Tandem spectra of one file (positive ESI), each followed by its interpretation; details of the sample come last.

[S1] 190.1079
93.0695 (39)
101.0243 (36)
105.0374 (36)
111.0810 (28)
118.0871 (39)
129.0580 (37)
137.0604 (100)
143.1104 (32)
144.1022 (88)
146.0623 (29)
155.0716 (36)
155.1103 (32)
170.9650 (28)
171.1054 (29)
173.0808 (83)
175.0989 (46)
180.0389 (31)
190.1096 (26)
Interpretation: The ion is C8H16NO4+. RT = 110 s

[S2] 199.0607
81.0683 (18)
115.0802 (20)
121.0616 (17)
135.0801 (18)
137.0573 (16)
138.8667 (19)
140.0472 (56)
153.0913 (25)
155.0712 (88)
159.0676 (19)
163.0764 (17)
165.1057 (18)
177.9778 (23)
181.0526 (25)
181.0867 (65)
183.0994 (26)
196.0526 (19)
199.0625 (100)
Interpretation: Precursor loses CO2 to 155.0712. Fragments with one fitting formula: 155.0712 C8H11O3+. RT = 111 s

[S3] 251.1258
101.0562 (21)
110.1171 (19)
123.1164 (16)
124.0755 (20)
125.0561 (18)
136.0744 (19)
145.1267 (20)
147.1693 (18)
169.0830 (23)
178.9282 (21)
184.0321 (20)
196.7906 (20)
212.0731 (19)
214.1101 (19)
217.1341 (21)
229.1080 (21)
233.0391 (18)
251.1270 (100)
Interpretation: Best ion formula, uncertain: C12H20NaO4+. A better scan would help confirm this. Much of the strong signal is not assigned to this ion. RT = 114 s

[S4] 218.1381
99.0430 (16)
105.0353 (13)
127.0753 (12) C7H11O2+
130.9640 (8)
137.0943 (7)
144.0793 (11)
144.1060 (9)
153.0901 (7) C9H13O2+
155.1075 (14) C9H15O2+
165.0921 (8) C10H13O2+
167.1052 (13)
167.2143 (7)
183.1019 (100) C10H15O3+
184.1071 (14)
199.0784 (7)
201.1173 (27)
215.0158 (8)
216.0839 (7)
Interpretation: Best ion formula, uncertain: C10H20NO4+. Estimated probability 0.57. RT = 116 s

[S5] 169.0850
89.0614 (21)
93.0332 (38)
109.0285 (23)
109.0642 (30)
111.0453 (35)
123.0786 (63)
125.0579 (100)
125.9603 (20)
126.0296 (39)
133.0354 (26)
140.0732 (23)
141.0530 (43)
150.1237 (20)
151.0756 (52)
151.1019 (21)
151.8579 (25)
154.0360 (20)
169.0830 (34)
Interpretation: Precursor loses C2H4 to 141.0530, CH2O2 to 123.0786, C2H4O2 to 109.0642. RT = 117 s

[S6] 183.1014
93.0705 (7) C7H9+
97.0631 (6)
99.0439 (12) C5H7O2+
107.0844 (4)
123.0806 (14) C8H11O+
125.0594 (29) C7H9O2+
126.0609 (5)
137.0968 (15) C9H13O+
138.0962 (4)
147.0818 (6)
153.0586 (4)
155.1092 (11)
159.9695 (10)
165.0559 (4)
165.0918 (39) C10H13O2+
166.0954 (5)
167.1053 (6)
183.1023 (100) C10H15O3+ (precursor)
Interpretation: Ion C10H15O3+, likely [M+H]+ of C10H14O3; structure open. A better scan would help confirm this. Estimated probability 0.84. RT = 118 s

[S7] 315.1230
105.0333 (13) C7H5O+
149.0597 (100) C9H9O2+
150.0622 (13)
Interpretation: Ion C18H19O5+, likely [M+H]+ of C18H18O5; structure open. A better scan would help confirm this. Estimated probability 0.78. RT = 118 s.
Candidates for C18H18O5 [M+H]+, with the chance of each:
- Diethylene glycol dibenzoate, O=C(OCCOCCOC(=O)c1ccccc1)c1ccccc1 (0.15)
- not listed (0.85)

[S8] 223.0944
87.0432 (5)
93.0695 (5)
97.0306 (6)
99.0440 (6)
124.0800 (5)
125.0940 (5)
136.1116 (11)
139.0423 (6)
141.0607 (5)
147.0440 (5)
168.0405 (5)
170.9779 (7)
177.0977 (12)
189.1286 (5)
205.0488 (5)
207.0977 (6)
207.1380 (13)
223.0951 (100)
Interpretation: Best ion formula, uncertain: C10H16NaO4+. A better scan would help confirm this. RT = 120 s

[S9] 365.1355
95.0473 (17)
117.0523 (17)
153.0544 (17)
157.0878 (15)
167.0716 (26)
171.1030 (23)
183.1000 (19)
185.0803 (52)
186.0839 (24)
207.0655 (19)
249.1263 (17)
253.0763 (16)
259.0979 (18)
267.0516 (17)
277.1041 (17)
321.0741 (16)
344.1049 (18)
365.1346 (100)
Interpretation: Best ion formula, uncertain: C20H22NaO5+. This ion alone may not settle the call. RT = 124 s

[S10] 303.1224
125.0829 (5)
137.0601 (100) C8H9O2+
138.0612 (14)
139.0629 (5)
143.1197 (4)
149.0621 (4)
149.1072 (5)
167.0111 (4)
167.0716 (12)
171.1285 (5)
181.0860 (5) C10H13O3+
200.1482 (5)
201.1506 (4)
241.0842 (8)
241.1138 (6)
273.1169 (6)
284.1770 (5)
285.1872 (4)
Interpretation: Best ion formula, uncertain: C17H19O5+. Estimated probability 0.59. RT = 124 s

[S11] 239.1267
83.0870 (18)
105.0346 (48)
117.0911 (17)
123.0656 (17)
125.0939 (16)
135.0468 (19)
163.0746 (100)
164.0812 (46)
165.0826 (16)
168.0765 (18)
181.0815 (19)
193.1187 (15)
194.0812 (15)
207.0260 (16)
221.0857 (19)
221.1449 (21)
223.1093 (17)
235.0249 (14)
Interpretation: Best ion formula, uncertain: C13H19O4+. A better scan would help confirm this. RT = 125 s

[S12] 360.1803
77.0719 (5)
100.0475 (5)
105.0342 (15) C7H5O+
127.0378 (5)
147.0849 (5)
151.0750 (5) C9H11O2+
153.0900 (5) C9H13O2+
163.0750 (100) C10H11O2+
164.0788 (14)
181.0480 (20)
183.0984 (8)
185.0892 (5)
189.1886 (6)
197.0732 (6)
201.0774 (6)
213.1165 (5)
325.0927 (5)
352.1420 (5)
Interpretation: Best ion formula, uncertain: C20H26NO5+. Estimated probability 0.69. RT = 128 s

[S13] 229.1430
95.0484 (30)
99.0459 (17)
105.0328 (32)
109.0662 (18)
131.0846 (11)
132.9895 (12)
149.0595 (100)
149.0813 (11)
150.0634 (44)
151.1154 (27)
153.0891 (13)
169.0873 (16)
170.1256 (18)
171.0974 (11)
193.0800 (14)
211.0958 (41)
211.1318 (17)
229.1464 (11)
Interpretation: Best ion formula, uncertain: C12H21O4+. RT = 133 s

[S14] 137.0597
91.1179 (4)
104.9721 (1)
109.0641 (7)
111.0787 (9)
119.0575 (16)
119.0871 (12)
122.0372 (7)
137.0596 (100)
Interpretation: The ion is C8H9O2+. A better scan would help confirm this. RT = 134 s

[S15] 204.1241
95.0870 (10)
123.0808 (63) C8H11O+
124.0827 (15)
129.0556 (9) C6H9O3+
135.0792 (10)
140.0426 (9)
141.0878 (25)
151.0750 (54) C9H11O2+
151.1116 (9)
153.0913 (17)
154.0952 (10)
167.1037 (12)
169.0849 (47) C9H13O3+
170.0884 (14)
187.0962 (100) C9H15O4+
187.1272 (10)
188.0972 (14)
202.0680 (10)
Interpretation: Ion C9H18NO4+, likely [M+NH4]+ of C9H14O4; structure open. A better scan would help confirm this. Estimated probability 0.90. RT = 136 s.
Candidates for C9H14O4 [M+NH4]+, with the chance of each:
- 5-(2-Methylpropyl)tetrahydro-2-oxo-3-furancarboxylic acid, CC(C)CC1CC(C(=O)O)C(=O)O1 (0.11)
- 5-Butyltetrahydro-2-oxo-3-furancarboxylic acid, CCCCC1CC(C(=O)O)C(=O)O1 (0.04)
- 3-(Carboxymethyl)-2,2-dimethylcyclobutanecarboxylic acid, CC1(C)C(CC(=O)O)CC1C(=O)O (0.03)
- 4-butyl-5-oxooxolane-2-carboxylic acid, CCCCC1CC(C(=O)O)OC1=O (0.03)
- not listed (0.79)

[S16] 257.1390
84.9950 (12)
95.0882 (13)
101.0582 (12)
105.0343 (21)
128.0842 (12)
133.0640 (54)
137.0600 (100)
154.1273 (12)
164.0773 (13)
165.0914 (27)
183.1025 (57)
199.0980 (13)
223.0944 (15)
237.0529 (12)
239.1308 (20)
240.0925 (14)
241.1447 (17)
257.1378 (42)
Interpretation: Ion C13H21O5+, likely [M+H]+ of C13H20O5; structure open. RT = 137 s

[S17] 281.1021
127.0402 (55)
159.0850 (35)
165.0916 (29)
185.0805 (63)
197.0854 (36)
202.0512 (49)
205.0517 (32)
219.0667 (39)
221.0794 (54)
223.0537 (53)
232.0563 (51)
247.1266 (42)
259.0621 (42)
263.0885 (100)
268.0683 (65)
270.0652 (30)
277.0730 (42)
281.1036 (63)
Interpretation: Best ion formula, uncertain: C14H17O6+. A better scan would help confirm this. Much of the strong signal is not assigned to this ion. RT = 138 s

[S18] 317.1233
105.0347 (15)
141.0908 (10) C8H13O2+
149.0594 (100) C9H9O2+
150.0634 (17)
151.0677 (6)
167.0679 (9)
175.1200 (6)
181.0833 (5)
182.0559 (12)
194.0574 (16) C10H10O4+•
195.0665 (5)
197.0807 (8) C10H13O4+
209.0836 (13)
219.1377 (6)
263.0879 (12)
281.1050 (9)
283.1545 (9)
315.2053 (22)
Interpretation: Ion C14H21O8+, likely [M+H]+ of C14H20O8; structure open. A better scan would help confirm this. Estimated probability 0.77. RT = 143 s

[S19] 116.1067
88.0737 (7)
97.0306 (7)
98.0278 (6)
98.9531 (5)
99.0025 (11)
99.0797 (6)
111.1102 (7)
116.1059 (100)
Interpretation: Best ion formula, uncertain: C6H14NO+. RT = 148 s

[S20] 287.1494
103.0543 (11) C8H7+
134.0439 (9)
135.0800 (27) C9H11O+
151.0751 (9) C9H11O2+
163.0756 (51)
167.0708 (100) C9H11O3+
168.0742 (18)
180.0765 (10)
183.1031 (10)
193.0812 (14)
195.1013 (38) C11H15O3+
211.0982 (35)
213.1115 (98) C11H17O4+
214.1155 (21)
216.0694 (10)
251.1262 (14) C14H19O4+
271.1591 (10)
287.1461 (26) C14H23O6+ (precursor)
Interpretation: Best ion formula, uncertain: C14H23O6+. Estimated probability 0.54. RT = 150 s

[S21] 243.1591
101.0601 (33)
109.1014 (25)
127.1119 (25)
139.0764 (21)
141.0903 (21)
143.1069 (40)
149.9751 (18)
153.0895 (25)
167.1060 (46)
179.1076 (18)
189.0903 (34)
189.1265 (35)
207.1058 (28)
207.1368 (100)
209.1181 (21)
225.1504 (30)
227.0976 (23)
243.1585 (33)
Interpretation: Best ion formula, uncertain: C13H23O4+. RT = 152 s

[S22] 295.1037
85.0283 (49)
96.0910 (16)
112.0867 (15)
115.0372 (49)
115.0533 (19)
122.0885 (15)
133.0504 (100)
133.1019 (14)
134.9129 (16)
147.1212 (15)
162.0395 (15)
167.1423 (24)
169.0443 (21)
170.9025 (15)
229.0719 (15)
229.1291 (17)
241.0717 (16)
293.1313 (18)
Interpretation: Best ion formula, uncertain: C11H19O9+. Much of the strong signal is not assigned to this ion. RT = 152 s

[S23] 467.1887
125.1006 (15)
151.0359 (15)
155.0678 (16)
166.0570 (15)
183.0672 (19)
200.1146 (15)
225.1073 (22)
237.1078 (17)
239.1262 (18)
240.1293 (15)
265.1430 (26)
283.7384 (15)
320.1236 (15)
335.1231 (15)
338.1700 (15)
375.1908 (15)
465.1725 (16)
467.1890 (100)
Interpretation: Best ion formula, uncertain: C21H32NaO10+. This ion alone may not settle the call. RT = 155 s

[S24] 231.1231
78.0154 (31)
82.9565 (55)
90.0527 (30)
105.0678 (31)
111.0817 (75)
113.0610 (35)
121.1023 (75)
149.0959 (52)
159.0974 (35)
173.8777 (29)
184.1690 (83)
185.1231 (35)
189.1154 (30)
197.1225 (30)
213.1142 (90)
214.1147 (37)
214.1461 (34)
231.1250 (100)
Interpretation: Unassigned. RT = 158 s

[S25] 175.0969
83.0866 (10)
93.0709 (5) C7H9+
95.0842 (4)
100.8684 (3)
111.0804 (26) C7H11O+
112.0877 (4)
113.0947 (7)
123.0260 (3)
129.0908 (14) C7H13O2+
131.1042 (6)
139.0754 (8) C8H11O2+
141.0896 (5)
142.0872 (3)
148.0896 (3)
157.0856 (68) C8H13O3+
158.0890 (9)
165.0288 (3)
175.0969 (100) C8H15O4+ (precursor)
Interpretation: Ion C8H15O4+, likely [M+H]+ of C8H14O4; structure open. A better scan would help confirm this. Estimated probability 0.92. RT = 159 s.
Candidates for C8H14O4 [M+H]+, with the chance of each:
- Suberic acid, O=C(O)CCCCCCC(=O)O (0.14)
- not listed (0.86)

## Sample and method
Sample origin: Homo sapiens
MS platform: maXis
Preparation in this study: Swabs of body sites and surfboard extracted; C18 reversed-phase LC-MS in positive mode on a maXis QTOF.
Material: skin swab: Chest
Method: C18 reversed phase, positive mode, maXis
Dataset: Surferbiome Ireland
Accession: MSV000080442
